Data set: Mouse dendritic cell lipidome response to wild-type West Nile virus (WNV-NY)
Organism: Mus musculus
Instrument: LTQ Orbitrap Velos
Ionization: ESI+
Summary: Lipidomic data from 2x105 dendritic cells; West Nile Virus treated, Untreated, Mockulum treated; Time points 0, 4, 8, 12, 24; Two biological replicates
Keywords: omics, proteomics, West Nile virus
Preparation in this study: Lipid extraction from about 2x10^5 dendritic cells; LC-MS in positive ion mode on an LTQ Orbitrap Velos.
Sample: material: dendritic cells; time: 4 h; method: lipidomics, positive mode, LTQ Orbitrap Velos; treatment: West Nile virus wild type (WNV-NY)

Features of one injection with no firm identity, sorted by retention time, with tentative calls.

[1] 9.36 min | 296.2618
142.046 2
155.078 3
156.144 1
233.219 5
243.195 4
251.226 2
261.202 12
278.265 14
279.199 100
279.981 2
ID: Best ion formula, uncertain: C18H34NO2+. Some main peaks are unassigned, so the spectrum may be mixed.

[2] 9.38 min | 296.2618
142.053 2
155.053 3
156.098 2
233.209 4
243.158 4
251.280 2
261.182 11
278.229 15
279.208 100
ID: Composition C18H34NO2+; not identified further. This scan alone may not settle the call. Some main peaks are unassigned, so the spectrum may be mixed.

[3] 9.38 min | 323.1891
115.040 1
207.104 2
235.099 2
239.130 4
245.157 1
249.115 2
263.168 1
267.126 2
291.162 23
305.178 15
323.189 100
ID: Ion C18H27O5+, likely [M+H]+ of C18H26O5; structure open. This scan alone may not settle the call.
Fragment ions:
- 207.104 C12H15O3+
- 235.099 C13H15O4+
- 239.130 C13H19O4+
- 249.115 C14H17O4+
- 263.168 C16H23O3+
- 267.126 C14H19O5+
- 291.162 C17H23O4+
- 305.178 C18H25O4+
- 323.189 C18H27O5+ (precursor)

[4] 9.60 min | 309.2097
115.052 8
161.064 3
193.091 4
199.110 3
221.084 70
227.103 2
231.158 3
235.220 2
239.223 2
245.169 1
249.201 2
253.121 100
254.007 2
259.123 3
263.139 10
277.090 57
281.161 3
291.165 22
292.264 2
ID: Composition C18H29O4+; not identified further. This scan alone may not settle the call. Some main peaks are unassigned, so the spectrum may be mixed.

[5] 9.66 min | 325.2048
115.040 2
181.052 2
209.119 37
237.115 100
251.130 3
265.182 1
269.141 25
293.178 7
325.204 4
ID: Ion C18H29O5+, likely [M+H]+ of C18H28O5; structure open.
Fragment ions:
- 209.119 C12H17O3+
- 237.115 C13H17O4+
- 269.141 C14H21O5+
- 293.178 C17H25O4+
- 325.204 C18H29O5+ (precursor)

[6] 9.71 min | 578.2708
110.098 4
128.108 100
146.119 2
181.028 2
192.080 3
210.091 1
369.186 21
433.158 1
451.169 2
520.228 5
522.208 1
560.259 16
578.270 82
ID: Formula candidates: C33H41NO6P+ 0.74; C35H36N3O5+ 0.18. Under C33H41NO6P+: assigned ions: 560.259 C33H39NO5P+, 520.228 C30H35NO5P+, 128.108 C7H14NO+. Neutral losses: H2O to 560.259.

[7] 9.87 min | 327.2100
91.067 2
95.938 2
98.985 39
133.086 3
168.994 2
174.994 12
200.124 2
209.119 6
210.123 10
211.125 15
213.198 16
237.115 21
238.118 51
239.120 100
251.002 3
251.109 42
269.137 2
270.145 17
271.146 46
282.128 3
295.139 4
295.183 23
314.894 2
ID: Neutral losses: CH4O to 295.183, C4H8 to 271.146.

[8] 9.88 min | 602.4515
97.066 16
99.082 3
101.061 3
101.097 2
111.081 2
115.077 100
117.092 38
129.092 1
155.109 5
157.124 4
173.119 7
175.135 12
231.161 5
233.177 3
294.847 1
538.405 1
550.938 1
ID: Ion C29H64NO11+, likely [M+NH4]+ of C29H60O11; structure open.
Fragment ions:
- 97.066 C6H9O+
- 115.077 C6H11O2+
- 117.092 C6H13O2+
- 155.109 C9H15O2+
- 157.124 C9H17O2+
- 173.119 C9H17O3+
- 175.135 C9H19O3+
- 231.161 C12H23O4+
Chance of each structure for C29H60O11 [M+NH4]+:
- CC(O)COC(C)COC(C)COC(C)COC(C)COC(C)COC(C)COC(C)COC(C)COCCO (in silico), p=0.06
- CC(CO)OCC(C)OCC(C)OCC(C)OCC(C)OCC(C)OCC(C)OCC(C)OCC(C)OCCO (in silico), p=0.05
- CCOCC(O)COC(C)COC(C)COC(C)COC(C)COC(C)COC(C)COC(C)COC(C)CO, p=0.04
- CC(O)COC(C)COC(C)COC(C)COC(C)COC(C)COC(C)COC(C)COC(C)COC(C)O (in silico), p=0.03
- not listed, p=0.82
